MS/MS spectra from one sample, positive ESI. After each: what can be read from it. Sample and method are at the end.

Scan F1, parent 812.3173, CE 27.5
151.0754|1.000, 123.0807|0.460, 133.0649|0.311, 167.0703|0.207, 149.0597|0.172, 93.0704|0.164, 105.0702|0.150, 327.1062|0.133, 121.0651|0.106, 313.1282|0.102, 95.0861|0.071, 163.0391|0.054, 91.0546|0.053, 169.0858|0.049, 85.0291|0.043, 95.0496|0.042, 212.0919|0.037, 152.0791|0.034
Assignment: Tentative composition C34H54NO21+. Class: Prenol lipids. (p = 0.59).
Assigned peaks: m/z 85.0291 C4H5O2+; m/z 91.0546 C7H7+; m/z 93.0704 C7H9+; m/z 95.0496 C6H7O+; m/z 95.0861 C7H11+; m/z 105.0702 C8H9+; m/z 121.0651 C8H9O+; m/z 123.0807 C8H11O+; m/z 133.0649 C9H9O+; m/z 149.0597 C9H9O2+; m/z 151.0754 C9H11O2+; m/z 163.0391 C9H7O3+; m/z 167.0703 C9H11O3+; m/z 169.0858 C9H13O3+; m/z 313.1282 C15H21O7+

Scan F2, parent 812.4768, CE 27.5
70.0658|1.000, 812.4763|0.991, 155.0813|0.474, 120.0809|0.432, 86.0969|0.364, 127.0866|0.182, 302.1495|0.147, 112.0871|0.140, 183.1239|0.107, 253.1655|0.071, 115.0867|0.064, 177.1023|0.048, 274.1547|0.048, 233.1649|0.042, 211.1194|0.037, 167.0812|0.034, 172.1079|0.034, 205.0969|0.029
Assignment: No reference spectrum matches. No formula scored well. Small ions: 155.0813 C7H11N2O2+, 127.0866 C6H11N2O+, 120.0809 C8H10N+, 115.0867 C5H11N2O+, 112.0871 C5H10N3+, 86.0969 C5H12N+. Often a marker: 120.0809 (phenylalanine immonium), 86.0969 (leucine or isoleucine immonium); isomers are possible.

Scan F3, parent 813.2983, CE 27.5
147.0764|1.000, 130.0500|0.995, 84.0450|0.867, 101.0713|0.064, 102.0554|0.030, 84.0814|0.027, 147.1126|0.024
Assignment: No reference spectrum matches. No formula scored well. Small ions: 147.0764 C5H11N2O3+, 130.0500 C5H8NO3+, 101.0713 C4H9N2O+, 84.0450 C4H6NO+. Often a marker: 84.0450 (glutamate or glutamine fragment); isomers are possible.

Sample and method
Organism listed for the study: Leonurus japonicus
Mass spectrometer: Q Exactive
Project: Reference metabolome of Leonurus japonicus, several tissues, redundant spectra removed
